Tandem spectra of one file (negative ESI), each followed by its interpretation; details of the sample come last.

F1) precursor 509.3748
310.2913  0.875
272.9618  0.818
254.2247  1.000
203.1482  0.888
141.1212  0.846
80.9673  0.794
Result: Ion formula probably C31H54ClO3-. Another ion of the same compound would help confirm this. Much of the strong signal is not assigned to this ion. tR 329 s. Collision energy 30.

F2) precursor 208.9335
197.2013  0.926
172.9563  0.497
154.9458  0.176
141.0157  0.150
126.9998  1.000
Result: Likely inorganic or metal-containing ion. This scan alone may not settle the call. tR 330 s. Collision energy 30.

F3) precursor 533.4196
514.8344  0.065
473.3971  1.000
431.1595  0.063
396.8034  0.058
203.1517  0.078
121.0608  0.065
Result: Ion formula probably C33H57O5-. tR 331 s. Collision energy 30.
Fragment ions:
- 473.3971 C31H53O3- (C2H4O2 lost)

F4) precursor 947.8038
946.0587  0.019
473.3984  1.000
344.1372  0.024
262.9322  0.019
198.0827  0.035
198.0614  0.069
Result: Ion formula probably C62H107O6-. This scan alone may not settle the call. tR 332 s. Collision energy 30.
Fragment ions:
- 473.3984 C31H53O3-

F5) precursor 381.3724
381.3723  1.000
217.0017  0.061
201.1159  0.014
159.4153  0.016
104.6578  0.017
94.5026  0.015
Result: Ion formula probably C25H49O2-. This scan alone may not settle the call. tR 332 s. Collision energy 30.

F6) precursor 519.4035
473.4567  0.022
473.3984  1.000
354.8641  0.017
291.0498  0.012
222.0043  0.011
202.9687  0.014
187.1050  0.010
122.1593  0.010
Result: Ion formula probably C32H55O5-. tR 332 s. Collision energy 30.
Fragment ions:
- 473.3984 C31H53O3- (CH2O2 lost)

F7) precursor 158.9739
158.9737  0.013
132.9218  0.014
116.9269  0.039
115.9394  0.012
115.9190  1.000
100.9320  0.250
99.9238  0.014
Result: Likely inorganic or metal-containing ion. tR 333 s. Collision energy 30.

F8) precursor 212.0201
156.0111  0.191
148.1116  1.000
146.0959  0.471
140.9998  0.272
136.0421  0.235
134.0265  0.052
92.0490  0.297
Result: No confident formula. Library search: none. The spectrum may be mixed. tR 335 s. Collision energy 30.

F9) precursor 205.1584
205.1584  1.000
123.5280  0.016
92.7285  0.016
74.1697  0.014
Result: Composition C14H21O-; not identified further. Possibly formed in the source. tR 335 s. Collision energy 30.

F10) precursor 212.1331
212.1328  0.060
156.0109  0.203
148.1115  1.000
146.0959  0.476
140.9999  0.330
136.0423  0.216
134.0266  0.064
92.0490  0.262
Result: No confident formula. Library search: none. The spectrum may be mixed. tR 335 s. Collision energy 30.

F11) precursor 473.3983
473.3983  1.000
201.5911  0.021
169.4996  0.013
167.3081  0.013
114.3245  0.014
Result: Ion formula probably C31H53O3-. Another ion of the same compound would help confirm this. tR 336 s. Collision energy 30.

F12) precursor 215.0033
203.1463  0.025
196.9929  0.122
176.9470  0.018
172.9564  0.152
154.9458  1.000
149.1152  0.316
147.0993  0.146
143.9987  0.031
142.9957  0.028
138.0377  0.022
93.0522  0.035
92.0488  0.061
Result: No confident formula. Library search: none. The spectrum may be mixed. tR 336 s. Collision energy 30.

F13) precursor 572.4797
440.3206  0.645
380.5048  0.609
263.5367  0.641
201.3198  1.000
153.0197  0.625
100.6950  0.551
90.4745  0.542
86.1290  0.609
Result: Ion formula probably C34H67ClNO3-. Another ion of the same compound would help confirm this. Much of the strong signal is not assigned to this ion. tR 342 s. Collision energy 30.

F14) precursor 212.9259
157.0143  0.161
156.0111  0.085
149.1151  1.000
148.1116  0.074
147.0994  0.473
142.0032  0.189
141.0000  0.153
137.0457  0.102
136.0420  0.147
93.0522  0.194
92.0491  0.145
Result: No confident formula. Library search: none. The spectrum may be mixed. tR 342 s. Collision energy 30.

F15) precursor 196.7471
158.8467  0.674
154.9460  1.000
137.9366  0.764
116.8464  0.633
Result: Likely inorganic or metal-containing ion. tR 350 s. Collision energy 30.

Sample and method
Organism or sample type: Homo sapiens
MS platform: Thermo Q Exactive Plus Orbitrap
Run details: time: time point 6; method: CSH, negative mode; material: jejunum lumen supernatant; factor: Time point 6
Data set: Metabolomics Analysis of Time-Series Gastrointestinal Lumen Samples
